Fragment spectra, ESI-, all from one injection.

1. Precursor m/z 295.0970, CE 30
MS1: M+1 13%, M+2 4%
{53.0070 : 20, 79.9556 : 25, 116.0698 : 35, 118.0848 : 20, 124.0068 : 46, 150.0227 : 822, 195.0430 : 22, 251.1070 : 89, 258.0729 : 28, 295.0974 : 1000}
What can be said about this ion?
Tentative formulas, best first: C13H16ClN4O2- (score 0.13, explains 64%). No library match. Elutes at 4.9 min.

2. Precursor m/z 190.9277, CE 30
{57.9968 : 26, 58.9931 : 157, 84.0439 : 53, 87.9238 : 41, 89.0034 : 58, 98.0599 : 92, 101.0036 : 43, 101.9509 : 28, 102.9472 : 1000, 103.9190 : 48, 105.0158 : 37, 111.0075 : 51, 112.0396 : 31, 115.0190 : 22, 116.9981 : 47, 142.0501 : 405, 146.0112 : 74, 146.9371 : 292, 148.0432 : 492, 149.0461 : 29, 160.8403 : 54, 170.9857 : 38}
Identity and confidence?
Losses from the precursor: CO2 to 146.9371. Formula: undetermined. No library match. Elutes at 5.4 min.

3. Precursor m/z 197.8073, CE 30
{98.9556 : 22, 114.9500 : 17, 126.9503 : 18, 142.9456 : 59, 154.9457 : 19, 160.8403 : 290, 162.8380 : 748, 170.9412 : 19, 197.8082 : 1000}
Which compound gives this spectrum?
Likely inorganic or metal-containing ion. Elutes at 5.4 min.

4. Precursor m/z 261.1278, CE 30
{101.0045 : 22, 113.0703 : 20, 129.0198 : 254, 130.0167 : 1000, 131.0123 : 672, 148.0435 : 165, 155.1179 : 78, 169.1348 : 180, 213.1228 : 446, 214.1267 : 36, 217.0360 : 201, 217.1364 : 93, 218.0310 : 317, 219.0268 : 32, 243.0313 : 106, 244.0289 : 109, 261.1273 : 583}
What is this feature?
Losses from the precursor: CH4S to 213.1228. Tentative formulas, best first: C11H21N2O3S- (score 0.35, explains 45%). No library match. Elutes at 5.6 min.

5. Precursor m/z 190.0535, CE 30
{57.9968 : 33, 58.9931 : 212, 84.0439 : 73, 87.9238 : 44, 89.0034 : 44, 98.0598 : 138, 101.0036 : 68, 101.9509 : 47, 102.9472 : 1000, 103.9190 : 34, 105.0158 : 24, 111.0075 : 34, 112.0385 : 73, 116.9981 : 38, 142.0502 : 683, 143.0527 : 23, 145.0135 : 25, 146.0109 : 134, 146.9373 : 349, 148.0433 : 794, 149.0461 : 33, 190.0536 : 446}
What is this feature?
[M-H]- of C7H13NO3S; best candidate, uncertain: N-acetyl-dl-methionine, CSCCC(NC(C)=O)C(=O)O. Elutes at 5.3 min.

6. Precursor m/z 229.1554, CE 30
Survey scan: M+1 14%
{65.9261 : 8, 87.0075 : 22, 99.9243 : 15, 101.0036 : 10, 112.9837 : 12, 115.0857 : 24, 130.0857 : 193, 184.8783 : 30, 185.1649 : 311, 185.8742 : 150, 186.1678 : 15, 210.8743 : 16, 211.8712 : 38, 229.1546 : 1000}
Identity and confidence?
Losses from the precursor: CO2 to 185.1649. Formula: undetermined. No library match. Elutes at 5.6 min.

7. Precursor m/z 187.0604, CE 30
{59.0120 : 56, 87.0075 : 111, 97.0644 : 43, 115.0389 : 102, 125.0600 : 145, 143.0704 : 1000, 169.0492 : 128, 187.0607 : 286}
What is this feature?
Losses from the precursor: H2O to 169.0492, CO2 to 143.0704. C8H11O5-; most likely C8H12O5 as [M-H]-. No structure assigned. Elutes at 5.0 min.

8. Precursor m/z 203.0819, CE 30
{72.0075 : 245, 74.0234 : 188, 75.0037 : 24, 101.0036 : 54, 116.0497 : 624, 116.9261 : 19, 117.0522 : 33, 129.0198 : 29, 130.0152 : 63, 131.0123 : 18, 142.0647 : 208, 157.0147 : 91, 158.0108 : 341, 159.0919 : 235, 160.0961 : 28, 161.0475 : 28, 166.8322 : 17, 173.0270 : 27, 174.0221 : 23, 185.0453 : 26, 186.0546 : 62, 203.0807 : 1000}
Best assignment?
[M-H]- of C11H12N2O2, probably Tryptophan, NC(Cc1c[nH]c2ccccc12)C(=O)O. Likely class: Indoles and derivatives. Elutes at 5.0 min.
Structure candidates for C11H12N2O2 [M-H]-, most likely first: Tryptophan, NC(Cc1c[nH]c2ccccc12)C(=O)O 0.88; not listed 0.12

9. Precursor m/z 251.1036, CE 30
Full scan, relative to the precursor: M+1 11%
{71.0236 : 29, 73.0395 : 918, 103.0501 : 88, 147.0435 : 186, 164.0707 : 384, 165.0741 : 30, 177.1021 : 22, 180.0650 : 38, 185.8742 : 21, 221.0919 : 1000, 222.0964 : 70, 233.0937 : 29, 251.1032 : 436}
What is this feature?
Losses from the precursor: CH2O to 221.0919. [M-H]- of C12H16N2O4; probably Ser-phe, NC(CO)C(=O)NC(Cc1ccccc1)C(=O)O or a near isomer. Likely class: Carboxylic acids and derivatives. Elutes at 4.9 min.
Structure candidates for C12H16N2O4 [M-H]-, most likely first: Ser-phe, NC(CO)C(=O)NC(Cc1ccccc1)C(=O)O 0.89; not listed 0.11

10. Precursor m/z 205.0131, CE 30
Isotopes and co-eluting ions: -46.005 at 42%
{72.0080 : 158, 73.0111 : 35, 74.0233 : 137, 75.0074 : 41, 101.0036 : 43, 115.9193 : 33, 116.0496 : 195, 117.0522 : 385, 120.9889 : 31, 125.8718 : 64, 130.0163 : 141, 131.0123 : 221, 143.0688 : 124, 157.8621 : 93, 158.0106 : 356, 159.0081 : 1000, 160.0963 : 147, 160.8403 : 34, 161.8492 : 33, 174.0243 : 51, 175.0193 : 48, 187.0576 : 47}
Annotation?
Losses from the precursor: C2H2O3 to 131.0123. Formula: undetermined. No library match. Elutes at 5.1 min.

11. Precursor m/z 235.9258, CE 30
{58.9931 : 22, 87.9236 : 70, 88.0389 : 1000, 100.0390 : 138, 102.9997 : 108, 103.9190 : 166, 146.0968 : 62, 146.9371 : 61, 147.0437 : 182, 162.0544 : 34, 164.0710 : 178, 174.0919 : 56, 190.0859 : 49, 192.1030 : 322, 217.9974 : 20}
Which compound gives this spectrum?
Likely inorganic or metal-containing ion. This scan alone may not settle the call. The spectrum may be mixed. Elutes at 4.9 min.

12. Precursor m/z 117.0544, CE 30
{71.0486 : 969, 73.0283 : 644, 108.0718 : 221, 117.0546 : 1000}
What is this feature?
Losses from the precursor: CH2O2 to 71.0486. Ion formula C5H9O3-; adduct and structure open. Elutes at 5.0 min.

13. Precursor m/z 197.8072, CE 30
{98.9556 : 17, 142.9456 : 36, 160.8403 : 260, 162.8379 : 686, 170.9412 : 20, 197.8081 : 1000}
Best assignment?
Likely inorganic or metal-containing ion. Elutes at 4.8 min.

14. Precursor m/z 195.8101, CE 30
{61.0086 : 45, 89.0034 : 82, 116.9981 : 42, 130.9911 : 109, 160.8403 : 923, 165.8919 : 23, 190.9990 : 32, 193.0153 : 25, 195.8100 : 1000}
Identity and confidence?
Likely inorganic or metal-containing ion. The spectrum may be mixed. Elutes at 5.4 min.

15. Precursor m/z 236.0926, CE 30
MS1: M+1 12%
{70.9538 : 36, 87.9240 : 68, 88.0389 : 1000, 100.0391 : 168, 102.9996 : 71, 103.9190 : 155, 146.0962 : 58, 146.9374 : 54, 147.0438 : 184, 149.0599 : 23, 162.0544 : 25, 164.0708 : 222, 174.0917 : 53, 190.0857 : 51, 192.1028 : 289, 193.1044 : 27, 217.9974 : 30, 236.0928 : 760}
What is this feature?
Formula: undetermined. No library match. Elutes at 4.9 min.

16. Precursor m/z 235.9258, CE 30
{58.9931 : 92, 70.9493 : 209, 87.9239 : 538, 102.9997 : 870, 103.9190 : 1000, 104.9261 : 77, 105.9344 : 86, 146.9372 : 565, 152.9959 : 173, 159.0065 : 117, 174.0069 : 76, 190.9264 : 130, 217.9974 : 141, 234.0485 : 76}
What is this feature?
Likely inorganic or metal-containing ion. Elutes at 5.6 min.

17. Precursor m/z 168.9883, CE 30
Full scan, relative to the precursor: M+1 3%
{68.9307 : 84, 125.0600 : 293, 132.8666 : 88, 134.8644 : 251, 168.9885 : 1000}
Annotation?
Likely inorganic or metal-containing ion. Elutes at 5.4 min.

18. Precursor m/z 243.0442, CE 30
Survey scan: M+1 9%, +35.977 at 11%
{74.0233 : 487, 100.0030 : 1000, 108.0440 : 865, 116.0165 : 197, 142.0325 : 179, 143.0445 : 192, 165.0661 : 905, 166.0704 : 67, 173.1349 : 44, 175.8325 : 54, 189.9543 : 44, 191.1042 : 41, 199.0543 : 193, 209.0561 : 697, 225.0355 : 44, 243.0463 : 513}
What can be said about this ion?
Tentative formulas, best first: C9H11N2O4S- (score 0.92, explains 56%). If right, neutral C9H12N2O4S, [M-H]-. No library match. Elutes at 5.0 min.

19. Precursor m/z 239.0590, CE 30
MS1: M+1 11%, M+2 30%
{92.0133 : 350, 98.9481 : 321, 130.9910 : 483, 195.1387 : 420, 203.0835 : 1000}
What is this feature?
Ion formula C11H12ClN2O2-; adduct and structure open. Another ion of the same compound would help confirm this. Elutes at 5.0 min.

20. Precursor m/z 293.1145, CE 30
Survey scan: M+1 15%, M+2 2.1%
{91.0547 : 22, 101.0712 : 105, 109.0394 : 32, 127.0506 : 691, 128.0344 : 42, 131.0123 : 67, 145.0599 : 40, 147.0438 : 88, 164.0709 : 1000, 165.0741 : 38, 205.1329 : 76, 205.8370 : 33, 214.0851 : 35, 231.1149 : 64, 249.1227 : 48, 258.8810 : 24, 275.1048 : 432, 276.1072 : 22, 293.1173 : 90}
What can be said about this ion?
Losses from the precursor: C5H7NO3 to 164.0709. [M-H]- of C14H18N2O5; probably 4-amino-4-[(1-carboxy-2-phenylethyl)carbamoyl]butanoic acid, NC(CCC(=O)O)C(=O)NC(Cc1ccccc1)C(=O)O or a near isomer. Likely class: Carboxylic acids and derivatives. Elutes at 5.3 min.
Structure candidates for C14H18N2O5 [M-H]-, most likely first: 4-amino-4-[(1-carboxy-2-phenylethyl)carbamoyl]butanoic acid, NC(CCC(=O)O)C(=O)NC(Cc1ccccc1)C(=O)O 0.72; Glutamylphenylalanine, NC(CCC(=O)NC(Cc1ccccc1)C(=O)O)C(=O)O 0.08; not listed 0.20

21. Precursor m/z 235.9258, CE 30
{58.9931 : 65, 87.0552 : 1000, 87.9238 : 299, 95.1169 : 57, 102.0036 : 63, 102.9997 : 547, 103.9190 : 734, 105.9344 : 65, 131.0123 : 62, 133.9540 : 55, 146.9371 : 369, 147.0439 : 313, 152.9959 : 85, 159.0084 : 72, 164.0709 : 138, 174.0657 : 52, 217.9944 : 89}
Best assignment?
Likely inorganic or metal-containing ion. This scan alone may not settle the call. Elutes at 5.2 min.

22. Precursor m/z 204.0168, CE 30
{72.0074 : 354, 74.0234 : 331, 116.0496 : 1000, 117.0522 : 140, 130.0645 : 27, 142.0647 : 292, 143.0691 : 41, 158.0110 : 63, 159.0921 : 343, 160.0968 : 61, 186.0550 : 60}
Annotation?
Formula: undetermined. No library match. Elutes at 5.0 min.

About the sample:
Source: Homo sapiens
Acquired on: Agilent 6545 QTOF
Preparation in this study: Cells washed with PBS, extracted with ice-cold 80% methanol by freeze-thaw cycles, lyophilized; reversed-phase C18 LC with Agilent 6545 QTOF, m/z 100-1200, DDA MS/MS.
This injection: extract: 80% methanol; strain: MDA-MB-231; genotype: control (empty vector); material: breast cancer cells; chromatography: Reversed phase; Agilent InfityLab Poroshell 120 SB-C18 (100 x 2.1mm, 2.7um)
Data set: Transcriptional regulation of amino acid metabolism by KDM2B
